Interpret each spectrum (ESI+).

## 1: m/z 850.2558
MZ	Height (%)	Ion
355.061	100
299.049	43
356.061	38
371.092	37	C23H15O5+
359.020	36
284.996	27	C6H7NO12+•
357.058	25
429.083	23	C21H17O10+
223.048	18	C10H9NO5+•
372.092	16	C15H18NO10+
300.050	12
360.022	12
225.027	11	C9H7NO6+•
281.036	10
373.085	10
445.117	9
361.018	9	C16H9O10+
341.009	9
297.071	9
167.033	8	C8H7O4+
266.985	8
430.084	8
Assignment: Ion formula probably C42H44NO18+. This ion alone may not settle the call. RT 7.6 min.

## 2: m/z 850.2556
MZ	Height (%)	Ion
355.060	100
359.019	39
299.050	35
371.092	34	C23H15O5+
356.061	34
429.083	26	C21H17O10+
357.058	23
223.046	22
284.996	19	C6H7NO12+•
360.020	15
372.094	13
300.049	12	C15H10NO6+
430.083	11	C13H20NO15+
373.086	11
445.115	9
225.026	9
341.007	9
297.071	8
281.039	8
167.032	8
266.984	7
361.016	7
Assignment: Ion formula probably C42H44NO18+. This ion alone may not settle the call. RT 7.6 min.

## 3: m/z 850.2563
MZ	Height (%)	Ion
355.061	100
356.061	39	C14H14NO10+
299.049	39
359.020	38
371.091	31	C23H15O5+
357.059	26
223.045	24	C7H11O8+
429.083	21	C24H15NO7+•
284.997	20	C6H7NO12+•
360.021	15
300.049	12	C15H10NO6+
430.085	11
341.008	11
281.037	11	C8H11NO10+•
372.094	10
445.115	9
373.091	9	C19H17O8+
431.078	8
149.020	7
301.049	7
361.017	7
167.032	6
Assignment: Ion formula probably C42H44NO18+. This ion alone may not settle the call. RT 7.7 min.

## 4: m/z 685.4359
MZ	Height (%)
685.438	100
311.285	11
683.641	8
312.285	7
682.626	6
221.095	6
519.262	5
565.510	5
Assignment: Ion formula probably C42H63NaO4P+. This ion alone may not settle the call. RT 8.0 min.

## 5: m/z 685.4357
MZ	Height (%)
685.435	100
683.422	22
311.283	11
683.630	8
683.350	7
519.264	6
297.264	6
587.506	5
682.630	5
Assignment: Ion formula probably C42H63NaO4P+. This ion alone may not settle the call. RT 8.2 min.

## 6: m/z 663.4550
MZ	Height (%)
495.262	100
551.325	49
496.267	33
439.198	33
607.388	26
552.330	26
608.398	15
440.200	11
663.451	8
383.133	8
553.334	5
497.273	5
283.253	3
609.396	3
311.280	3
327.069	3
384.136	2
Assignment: Composition C42H64O4P+; not identified further. This scan alone may not settle the call. RT 8.3 min.

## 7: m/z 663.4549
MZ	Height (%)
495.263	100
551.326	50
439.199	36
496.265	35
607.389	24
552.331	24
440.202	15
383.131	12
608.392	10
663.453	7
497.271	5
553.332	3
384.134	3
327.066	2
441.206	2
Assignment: Composition C42H64O4P+; not identified further. This scan alone may not settle the call. RT 8.3 min.

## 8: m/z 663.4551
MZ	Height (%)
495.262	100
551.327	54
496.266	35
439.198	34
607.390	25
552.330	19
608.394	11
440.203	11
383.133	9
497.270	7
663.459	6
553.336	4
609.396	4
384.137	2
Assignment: Composition C42H64O4P+; not identified further. This scan alone may not settle the call. RT 8.3 min.

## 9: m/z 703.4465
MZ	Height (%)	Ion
551.326	100	C32H49NaO4P+
495.264	98	C28H41NaO4P+
607.392	87	C38H56O4P+ loss of C4H9NaO
663.454	70	C42H64O4P+ loss of HNaO
439.198	16
701.411	9
552.335	9
664.456	8
608.388	5
496.271	4
383.129	4
495.190	3
Assignment: Ion formula probably C42H65NaO5P+. RT 8.5 min.

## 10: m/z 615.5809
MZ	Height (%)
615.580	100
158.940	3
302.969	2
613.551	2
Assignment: Ion formula probably C38H76N2NaO2+. This scan alone may not settle the call. RT 8.9 min.

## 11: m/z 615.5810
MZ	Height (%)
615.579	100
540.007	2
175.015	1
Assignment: Likely inorganic or metal-containing ion. This scan alone may not settle the call. RT 8.9 min.

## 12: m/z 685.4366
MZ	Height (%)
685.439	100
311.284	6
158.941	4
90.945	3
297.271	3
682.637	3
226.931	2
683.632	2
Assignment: Ion formula probably C42H63NaO4P+. This ion alone may not settle the call. RT 9.0 min.

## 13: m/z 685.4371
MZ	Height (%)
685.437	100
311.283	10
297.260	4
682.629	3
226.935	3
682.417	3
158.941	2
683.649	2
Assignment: Ion formula probably C42H63NaO4P+. This ion alone may not settle the call. RT 9.0 min.

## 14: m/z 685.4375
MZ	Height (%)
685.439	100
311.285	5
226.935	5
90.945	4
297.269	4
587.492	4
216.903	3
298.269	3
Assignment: Ion formula probably C42H63NaO4P+. This ion alone may not settle the call. RT 9.0 min.

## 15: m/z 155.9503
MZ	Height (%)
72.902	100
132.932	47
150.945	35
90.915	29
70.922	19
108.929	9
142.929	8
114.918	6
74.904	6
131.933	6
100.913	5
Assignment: Likely inorganic or metal-containing ion. RT 9.4 min.

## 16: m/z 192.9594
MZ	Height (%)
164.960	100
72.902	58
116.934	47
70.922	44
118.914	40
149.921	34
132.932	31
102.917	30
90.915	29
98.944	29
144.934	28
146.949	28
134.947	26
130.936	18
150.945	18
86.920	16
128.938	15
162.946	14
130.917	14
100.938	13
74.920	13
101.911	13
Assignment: Likely inorganic or metal-containing ion. RT 9.4 min.

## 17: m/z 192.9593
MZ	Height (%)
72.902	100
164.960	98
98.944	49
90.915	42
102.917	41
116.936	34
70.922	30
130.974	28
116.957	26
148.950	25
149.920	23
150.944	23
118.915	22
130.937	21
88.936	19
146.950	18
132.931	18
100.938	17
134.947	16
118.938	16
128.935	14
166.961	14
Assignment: Likely inorganic or metal-containing ion. RT 9.5 min.

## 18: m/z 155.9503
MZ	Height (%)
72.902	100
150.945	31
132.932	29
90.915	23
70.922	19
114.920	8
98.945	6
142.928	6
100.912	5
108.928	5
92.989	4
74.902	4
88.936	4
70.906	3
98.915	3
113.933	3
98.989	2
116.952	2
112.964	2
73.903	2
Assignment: Likely inorganic or metal-containing ion. RT 9.5 min.

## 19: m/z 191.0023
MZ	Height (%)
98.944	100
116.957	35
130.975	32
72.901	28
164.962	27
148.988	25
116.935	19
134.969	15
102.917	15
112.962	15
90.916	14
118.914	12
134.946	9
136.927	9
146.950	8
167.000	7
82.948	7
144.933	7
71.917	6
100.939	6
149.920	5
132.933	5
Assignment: Likely inorganic or metal-containing ion. RT 9.5 min.

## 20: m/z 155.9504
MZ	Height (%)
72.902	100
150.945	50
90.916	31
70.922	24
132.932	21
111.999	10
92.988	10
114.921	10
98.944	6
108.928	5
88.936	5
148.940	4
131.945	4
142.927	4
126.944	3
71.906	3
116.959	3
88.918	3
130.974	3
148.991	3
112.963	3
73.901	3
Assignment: Likely inorganic or metal-containing ion. RT 9.5 min.

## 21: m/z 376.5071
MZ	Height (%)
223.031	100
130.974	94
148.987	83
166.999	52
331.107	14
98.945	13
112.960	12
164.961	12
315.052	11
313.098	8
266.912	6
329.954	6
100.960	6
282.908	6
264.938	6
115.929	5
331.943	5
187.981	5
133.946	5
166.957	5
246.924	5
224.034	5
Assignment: Likely inorganic or metal-containing ion. This scan alone may not settle the call. RT 9.5 min.

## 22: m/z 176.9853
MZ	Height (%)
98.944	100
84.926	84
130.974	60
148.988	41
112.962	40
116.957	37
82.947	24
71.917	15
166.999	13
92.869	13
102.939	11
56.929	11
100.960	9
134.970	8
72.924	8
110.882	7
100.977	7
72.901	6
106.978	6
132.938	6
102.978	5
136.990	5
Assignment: Likely inorganic or metal-containing ion. RT 9.5 min.

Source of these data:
MS platform: impact HD
Study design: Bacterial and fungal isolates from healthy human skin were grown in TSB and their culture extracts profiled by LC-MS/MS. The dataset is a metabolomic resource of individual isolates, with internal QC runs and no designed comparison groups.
Run type: pooled QC
Data set: Human Skin Microbiome Isolates
